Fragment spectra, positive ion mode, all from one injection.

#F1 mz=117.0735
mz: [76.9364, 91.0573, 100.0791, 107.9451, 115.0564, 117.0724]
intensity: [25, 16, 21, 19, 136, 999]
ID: C6H13S+; most likely C6H12S as [M+H]+. No structure assigned. Elutes at 257 s.

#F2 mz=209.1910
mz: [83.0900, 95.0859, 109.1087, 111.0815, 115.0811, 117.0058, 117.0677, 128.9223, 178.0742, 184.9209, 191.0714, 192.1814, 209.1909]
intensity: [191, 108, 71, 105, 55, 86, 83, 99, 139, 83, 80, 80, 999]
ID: Tentative composition C14H25O+. This spectrum alone may not be enough to confirm it. Elutes at 245 s.

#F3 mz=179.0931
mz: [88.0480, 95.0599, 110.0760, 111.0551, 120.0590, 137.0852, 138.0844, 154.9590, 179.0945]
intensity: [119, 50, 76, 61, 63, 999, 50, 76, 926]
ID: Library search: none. No formula scored well. Low-mass fragments fit 111.0551 C5H7N2O+, 95.0599 C5H7N2+. Elutes at 180 s.

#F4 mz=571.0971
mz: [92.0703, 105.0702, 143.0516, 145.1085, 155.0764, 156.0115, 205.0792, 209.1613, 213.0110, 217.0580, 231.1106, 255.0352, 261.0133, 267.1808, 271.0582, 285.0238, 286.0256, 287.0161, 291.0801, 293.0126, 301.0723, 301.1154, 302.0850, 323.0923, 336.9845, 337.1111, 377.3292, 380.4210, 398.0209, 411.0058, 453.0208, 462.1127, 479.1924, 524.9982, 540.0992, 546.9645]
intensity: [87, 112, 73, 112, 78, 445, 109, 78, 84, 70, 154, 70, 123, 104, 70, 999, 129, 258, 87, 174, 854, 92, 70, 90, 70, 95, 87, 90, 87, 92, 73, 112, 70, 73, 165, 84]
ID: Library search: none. No formula scored well. Low-mass fragments fit 105.0702 C8H9+, 92.0703 C3H10NO2+. Elutes at 233 s.

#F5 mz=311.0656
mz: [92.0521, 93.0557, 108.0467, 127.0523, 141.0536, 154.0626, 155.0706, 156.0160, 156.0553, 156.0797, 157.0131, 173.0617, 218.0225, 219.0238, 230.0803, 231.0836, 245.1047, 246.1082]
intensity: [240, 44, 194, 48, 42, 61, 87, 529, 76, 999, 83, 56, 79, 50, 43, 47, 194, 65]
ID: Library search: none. No formula scored well. Low-mass fragments fit 155.0706 C8H11O3+. Elutes at 235 s.

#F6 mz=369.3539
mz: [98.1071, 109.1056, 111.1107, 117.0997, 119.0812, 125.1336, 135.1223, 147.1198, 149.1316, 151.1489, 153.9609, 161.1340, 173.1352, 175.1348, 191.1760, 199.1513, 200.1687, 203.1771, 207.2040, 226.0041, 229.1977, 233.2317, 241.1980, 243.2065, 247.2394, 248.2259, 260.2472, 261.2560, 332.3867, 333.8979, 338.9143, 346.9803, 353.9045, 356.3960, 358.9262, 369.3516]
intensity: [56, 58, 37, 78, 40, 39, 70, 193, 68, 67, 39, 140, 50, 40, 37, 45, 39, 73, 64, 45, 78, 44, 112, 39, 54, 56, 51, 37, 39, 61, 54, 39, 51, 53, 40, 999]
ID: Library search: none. No formula scored well. Low-mass fragments fit 149.1316 C11H17+, 119.0812 C4H11N2O2+. Elutes at 160 s.

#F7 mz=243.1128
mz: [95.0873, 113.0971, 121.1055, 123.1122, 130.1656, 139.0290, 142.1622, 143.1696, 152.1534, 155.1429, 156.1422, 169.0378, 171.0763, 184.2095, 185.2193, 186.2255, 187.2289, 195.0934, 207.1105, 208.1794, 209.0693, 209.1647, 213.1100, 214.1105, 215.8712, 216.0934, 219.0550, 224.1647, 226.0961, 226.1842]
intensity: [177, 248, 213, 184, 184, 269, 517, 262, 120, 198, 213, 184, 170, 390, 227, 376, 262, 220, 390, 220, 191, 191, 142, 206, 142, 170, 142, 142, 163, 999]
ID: Tentative composition C14H15N2O2+. Elutes at 292 s.

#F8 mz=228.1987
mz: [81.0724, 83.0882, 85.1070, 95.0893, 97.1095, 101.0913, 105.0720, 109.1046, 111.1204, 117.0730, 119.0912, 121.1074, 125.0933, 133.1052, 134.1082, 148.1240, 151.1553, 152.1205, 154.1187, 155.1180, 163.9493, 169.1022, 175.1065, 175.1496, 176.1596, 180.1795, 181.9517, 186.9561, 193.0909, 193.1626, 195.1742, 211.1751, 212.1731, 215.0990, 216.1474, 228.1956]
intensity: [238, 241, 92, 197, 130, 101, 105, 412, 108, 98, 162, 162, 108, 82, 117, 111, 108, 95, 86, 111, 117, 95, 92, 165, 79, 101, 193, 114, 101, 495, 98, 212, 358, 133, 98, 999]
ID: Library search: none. No formula scored well. Elutes at 243 s.

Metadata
Organism listed for the study: Homo sapiens
Instrument: maXis
Study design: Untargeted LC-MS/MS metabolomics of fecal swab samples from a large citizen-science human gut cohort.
Project: AmericanGut3K dataset
